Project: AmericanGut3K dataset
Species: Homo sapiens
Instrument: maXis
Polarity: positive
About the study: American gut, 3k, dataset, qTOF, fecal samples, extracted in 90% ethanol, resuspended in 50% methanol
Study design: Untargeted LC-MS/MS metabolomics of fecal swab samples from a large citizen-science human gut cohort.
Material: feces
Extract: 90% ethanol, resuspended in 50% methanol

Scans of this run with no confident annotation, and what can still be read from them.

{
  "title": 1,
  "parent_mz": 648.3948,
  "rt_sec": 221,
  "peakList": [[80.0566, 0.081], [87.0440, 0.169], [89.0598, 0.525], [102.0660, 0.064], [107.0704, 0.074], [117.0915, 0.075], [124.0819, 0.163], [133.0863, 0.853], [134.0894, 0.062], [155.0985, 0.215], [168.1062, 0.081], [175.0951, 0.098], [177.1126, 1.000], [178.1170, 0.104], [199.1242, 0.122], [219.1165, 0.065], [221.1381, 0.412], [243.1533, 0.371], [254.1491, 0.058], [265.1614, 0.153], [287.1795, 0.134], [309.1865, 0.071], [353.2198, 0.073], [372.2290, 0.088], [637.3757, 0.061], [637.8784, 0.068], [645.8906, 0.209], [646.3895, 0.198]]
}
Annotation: Best ion formula, uncertain: C32H58NO12+. A better scan would help confirm this. (p = 0.83)

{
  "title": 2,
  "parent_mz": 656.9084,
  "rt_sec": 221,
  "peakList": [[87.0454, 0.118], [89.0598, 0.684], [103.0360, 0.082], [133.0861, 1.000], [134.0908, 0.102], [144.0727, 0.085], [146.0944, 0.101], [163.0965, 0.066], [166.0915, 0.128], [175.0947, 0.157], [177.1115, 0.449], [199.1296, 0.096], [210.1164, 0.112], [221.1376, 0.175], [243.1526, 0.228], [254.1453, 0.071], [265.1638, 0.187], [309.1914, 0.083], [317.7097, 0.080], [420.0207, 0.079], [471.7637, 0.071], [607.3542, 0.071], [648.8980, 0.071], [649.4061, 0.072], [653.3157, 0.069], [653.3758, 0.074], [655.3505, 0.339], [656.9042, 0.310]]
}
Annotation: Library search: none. No formula scored well. Low-mass fragments fit 89.0598 C4H9O2+. Commonly read as 89.0598 (polyethylene glycol unit), though other structures fit.

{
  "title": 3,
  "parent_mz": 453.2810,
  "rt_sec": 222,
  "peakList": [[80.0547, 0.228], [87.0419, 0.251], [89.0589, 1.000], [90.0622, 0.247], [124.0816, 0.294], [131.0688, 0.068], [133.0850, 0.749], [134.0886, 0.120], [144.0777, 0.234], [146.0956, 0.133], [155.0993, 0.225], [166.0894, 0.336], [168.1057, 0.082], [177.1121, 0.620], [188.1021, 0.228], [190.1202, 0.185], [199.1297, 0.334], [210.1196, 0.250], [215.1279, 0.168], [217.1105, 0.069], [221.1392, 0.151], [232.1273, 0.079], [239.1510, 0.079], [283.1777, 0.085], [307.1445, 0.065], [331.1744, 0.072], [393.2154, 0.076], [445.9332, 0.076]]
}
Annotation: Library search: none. No formula scored well. Low-mass fragments fit 146.0956 C10H12N+, 89.0589 C4H9O2+. Commonly read as 89.0589 (polyethylene glycol unit), though other structures fit.

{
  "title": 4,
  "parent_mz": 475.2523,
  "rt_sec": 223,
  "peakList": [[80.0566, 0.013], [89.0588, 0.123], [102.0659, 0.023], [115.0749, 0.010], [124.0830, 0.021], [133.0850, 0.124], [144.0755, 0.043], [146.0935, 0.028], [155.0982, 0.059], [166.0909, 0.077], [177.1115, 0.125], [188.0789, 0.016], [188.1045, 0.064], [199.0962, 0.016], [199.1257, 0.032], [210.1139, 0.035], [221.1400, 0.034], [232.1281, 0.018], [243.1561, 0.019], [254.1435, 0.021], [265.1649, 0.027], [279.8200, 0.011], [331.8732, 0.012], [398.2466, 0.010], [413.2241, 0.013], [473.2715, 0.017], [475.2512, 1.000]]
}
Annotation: Ion C21H40NaO10+, likely [M+Na]+ of C21H40O10; structure open. Another ion of the same compound would help confirm this. (p = 0.80)

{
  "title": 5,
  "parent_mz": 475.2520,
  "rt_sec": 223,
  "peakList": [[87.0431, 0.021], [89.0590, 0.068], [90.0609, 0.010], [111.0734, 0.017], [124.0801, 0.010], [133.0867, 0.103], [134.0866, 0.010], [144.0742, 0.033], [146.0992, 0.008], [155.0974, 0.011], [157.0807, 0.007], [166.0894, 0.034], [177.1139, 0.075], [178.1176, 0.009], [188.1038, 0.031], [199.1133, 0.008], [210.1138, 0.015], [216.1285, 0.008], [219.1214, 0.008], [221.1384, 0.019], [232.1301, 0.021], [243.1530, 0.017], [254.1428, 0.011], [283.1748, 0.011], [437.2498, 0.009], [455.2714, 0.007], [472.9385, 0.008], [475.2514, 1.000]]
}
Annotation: Best ion formula, uncertain: C21H40NaO10+. Another ion of the same compound would help confirm this.

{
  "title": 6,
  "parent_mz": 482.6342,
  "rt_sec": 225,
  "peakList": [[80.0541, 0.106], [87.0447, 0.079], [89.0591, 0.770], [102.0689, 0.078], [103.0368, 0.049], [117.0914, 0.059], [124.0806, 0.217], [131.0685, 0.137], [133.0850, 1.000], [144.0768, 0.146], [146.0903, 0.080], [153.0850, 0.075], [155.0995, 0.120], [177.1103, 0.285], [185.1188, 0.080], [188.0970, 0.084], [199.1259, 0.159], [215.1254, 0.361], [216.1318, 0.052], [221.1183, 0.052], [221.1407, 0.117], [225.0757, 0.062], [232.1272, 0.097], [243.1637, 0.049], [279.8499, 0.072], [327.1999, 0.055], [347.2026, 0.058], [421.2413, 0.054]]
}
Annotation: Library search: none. No formula scored well. Low-mass fragments fit 117.0914 C6H13O2+, 89.0591 C4H9O2+, 87.0447 C4H7O2+. Commonly read as 89.0591 (polyethylene glycol unit), though other structures fit.

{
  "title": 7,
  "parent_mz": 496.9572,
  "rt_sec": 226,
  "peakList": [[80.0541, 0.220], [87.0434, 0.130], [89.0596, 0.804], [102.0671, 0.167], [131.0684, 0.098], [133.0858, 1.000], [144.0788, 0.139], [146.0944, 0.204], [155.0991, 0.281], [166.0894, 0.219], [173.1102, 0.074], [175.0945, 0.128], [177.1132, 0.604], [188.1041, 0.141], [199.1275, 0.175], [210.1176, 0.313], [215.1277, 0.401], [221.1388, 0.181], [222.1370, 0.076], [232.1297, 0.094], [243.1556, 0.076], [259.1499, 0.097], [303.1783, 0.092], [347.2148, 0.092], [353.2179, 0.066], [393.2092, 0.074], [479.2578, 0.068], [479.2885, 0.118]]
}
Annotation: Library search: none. No formula scored well. Low-mass fragments fit 89.0596 C4H9O2+, 87.0434 C4H7O2+. Commonly read as 89.0596 (polyethylene glycol unit), though other structures fit.

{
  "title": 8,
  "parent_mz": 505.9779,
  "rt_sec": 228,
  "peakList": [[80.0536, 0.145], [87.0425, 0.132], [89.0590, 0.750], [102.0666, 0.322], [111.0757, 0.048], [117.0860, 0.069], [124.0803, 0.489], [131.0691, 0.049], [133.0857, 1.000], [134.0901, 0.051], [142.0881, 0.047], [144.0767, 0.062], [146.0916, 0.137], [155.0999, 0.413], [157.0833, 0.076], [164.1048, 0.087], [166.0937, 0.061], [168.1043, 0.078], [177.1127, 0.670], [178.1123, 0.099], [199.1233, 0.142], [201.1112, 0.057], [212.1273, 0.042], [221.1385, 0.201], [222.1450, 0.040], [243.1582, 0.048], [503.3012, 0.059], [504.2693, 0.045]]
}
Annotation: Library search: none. No formula scored well. Low-mass fragments fit 146.0916 C5H12N3O2+, 89.0590 C4H9O2+. Commonly read as 89.0590 (polyethylene glycol unit), though other structures fit.
